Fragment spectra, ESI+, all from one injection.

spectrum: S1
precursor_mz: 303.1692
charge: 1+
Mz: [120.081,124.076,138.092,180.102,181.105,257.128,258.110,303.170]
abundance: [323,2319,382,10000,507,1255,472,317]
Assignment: Losses from the precursor: C2H6O to 257.128. Tentative composition C17H23N2O3+. RT = 3.3 min

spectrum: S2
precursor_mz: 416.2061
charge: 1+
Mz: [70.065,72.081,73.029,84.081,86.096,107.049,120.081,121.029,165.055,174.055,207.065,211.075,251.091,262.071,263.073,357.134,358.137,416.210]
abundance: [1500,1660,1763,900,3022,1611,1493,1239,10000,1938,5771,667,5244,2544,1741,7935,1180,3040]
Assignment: Losses from the precursor: C3H9N to 357.134. Tentative composition C23H30NO6+. RT = 3.3 min

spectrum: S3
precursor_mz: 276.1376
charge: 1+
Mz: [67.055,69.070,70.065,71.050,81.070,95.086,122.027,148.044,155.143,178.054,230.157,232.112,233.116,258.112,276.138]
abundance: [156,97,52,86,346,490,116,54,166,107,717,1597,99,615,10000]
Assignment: Tentative composition C19H18NO+. RT = 3.4 min

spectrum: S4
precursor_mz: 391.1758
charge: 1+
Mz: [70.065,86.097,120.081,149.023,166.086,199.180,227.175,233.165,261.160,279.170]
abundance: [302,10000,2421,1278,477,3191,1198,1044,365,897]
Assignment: Likely H-trp-trp-oh, NC(Cc1c[nH]c2ccccc12)C(=O)NC(Cc1c[nH]c2ccccc12)C(=O)O or a close isomer (C22H22N4O3, [M+H]+). This scan alone may not settle the call. RT = 3.3 min.
Ranked candidates for C22H22N4O3 [M+H]+: H-trp-trp-oh, NC(Cc1c[nH]c2ccccc12)C(=O)NC(Cc1c[nH]c2ccccc12)C(=O)O (0.81); none of these (0.19)

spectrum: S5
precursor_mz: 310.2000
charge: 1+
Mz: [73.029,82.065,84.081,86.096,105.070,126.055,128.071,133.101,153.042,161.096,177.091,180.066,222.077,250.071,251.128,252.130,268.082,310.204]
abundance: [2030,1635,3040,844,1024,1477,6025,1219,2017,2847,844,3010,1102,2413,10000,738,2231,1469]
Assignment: Losses from the precursor: C3H9N to 251.128. Tentative composition C17H28NO4+. This scan alone may not settle the call. RT = 3.3 min

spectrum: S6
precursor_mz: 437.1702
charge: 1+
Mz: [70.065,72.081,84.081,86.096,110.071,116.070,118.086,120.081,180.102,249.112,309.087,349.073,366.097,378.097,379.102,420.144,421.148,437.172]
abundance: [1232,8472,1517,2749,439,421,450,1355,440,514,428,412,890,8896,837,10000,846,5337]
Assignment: Losses from the precursor: NH3 to 420.144, C3H9N to 378.097. Tentative composition C24H25N2O6+. RT = 3.5 min

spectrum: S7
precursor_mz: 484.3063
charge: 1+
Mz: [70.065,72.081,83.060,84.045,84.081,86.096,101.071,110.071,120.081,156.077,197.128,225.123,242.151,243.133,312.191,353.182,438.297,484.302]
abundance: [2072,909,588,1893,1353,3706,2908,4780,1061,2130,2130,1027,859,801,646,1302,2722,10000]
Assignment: Small ions: 156.077 C6H10N3O2+, 110.071 C5H8N3+, 101.071 C4H9N2O+, 86.096 C5H12N+, 70.065 C4H8N+. RT = 3.3 min

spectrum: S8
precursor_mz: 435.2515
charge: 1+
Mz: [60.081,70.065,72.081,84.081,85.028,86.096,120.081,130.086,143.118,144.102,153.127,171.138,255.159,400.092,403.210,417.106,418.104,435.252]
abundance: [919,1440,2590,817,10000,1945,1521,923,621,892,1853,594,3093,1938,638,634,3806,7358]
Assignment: Small ions: 153.127 C10H17O+, 120.081 C8H10N+, 86.096 C5H12N+, 85.028 C4H5O2+, 72.081 C4H10N+. RT = 3.3 min

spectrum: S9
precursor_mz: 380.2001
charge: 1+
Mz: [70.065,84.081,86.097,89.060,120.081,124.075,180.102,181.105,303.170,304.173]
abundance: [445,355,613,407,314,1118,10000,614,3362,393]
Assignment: Small ions: 124.075 C7H10NO+, 86.097 C5H12N+. Candidate ion formulas, none certain: C19H30N3O3S+ (97% of fragment height). If right, neutral C19H29N3O3S, [M+H]+. RT = 3.3 min

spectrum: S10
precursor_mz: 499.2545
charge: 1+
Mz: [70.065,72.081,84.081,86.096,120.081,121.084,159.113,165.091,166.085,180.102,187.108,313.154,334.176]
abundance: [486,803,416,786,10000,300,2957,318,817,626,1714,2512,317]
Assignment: Small ions: 159.113 C7H15N2O2+, 120.081 C8H10N+, 86.096 C5H12N+, 72.081 C4H10N+. Candidate ion formulas, none certain: C26H35N4O6+ (100% of fragment height). RT = 3.4 min

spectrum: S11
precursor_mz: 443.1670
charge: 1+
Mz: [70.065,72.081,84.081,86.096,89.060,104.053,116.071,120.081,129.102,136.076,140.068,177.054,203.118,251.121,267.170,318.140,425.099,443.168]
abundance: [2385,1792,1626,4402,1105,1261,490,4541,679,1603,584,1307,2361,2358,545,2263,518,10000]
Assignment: Small ions: 120.081 C8H10N+, 86.096 C5H12N+, 84.081 C5H10N+, 72.081 C4H10N+, 70.065 C4H8N+. Candidate ion formulas, none certain: C20H31N2O5S2+ (91% of fragment height). RT = 3.5 min

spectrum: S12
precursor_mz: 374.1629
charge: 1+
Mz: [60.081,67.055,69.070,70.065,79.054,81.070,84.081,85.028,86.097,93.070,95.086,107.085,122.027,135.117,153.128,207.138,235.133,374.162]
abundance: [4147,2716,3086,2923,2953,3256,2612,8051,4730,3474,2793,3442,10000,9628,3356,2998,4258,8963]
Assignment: Small ions: 135.117 C10H15+, 93.070 C7H9+, 86.097 C5H12N+, 85.028 C4H5O2+, 60.081 C3H10N+. Candidate ion formulas, none certain: C17H28NO6S+ (100% of fragment height). RT = 3.4 min

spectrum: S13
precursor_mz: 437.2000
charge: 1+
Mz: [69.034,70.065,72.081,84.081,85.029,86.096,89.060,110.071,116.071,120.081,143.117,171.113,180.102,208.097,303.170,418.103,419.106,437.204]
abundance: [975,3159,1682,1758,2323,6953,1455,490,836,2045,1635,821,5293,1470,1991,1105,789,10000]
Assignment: Small ions: 120.081 C8H10N+, 86.096 C5H12N+, 85.029 C4H5O2+, 84.081 C5H10N+, 70.065 C4H8N+. RT = 3.3 min

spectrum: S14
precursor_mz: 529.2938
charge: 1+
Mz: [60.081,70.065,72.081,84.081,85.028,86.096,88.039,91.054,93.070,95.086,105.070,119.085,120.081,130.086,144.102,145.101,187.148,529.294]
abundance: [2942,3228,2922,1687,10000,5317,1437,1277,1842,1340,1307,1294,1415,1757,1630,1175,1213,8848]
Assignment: Small ions: 86.096 C5H12N+, 85.028 C4H5O2+, 72.081 C4H10N+, 70.065 C4H8N+, 60.081 C3H10N+. Candidate ion formulas, none certain: C26H45N2O7S+ (100% of fragment height). RT = 3.4 min

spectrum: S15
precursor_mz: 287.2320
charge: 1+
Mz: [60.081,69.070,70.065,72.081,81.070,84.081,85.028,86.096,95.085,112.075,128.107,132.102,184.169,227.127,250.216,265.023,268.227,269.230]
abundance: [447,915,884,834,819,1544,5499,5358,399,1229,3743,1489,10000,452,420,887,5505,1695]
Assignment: Tentative composition C15H31N2O3+. This scan alone may not settle the call. RT = 3.4 min.
Ranked candidates for C15H30N2O3 [M+H]+: carboxymethyl-dimethyl-[3-(octanoylamino)propyl]azanium, CCCCCCCC(=O)NCCC[N+](C)(C)CC(=O)[O-] (0.19); none of these (0.81)

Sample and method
Sample origin: Homo sapiens
MS platform: Q Exactive
Preparation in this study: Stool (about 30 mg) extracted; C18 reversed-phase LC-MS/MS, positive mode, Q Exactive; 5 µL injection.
Clinical group: inflammatory bowel disease
Material: feces
Method: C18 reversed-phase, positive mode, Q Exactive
Dataset: SEED - Hyperbaric
Accession: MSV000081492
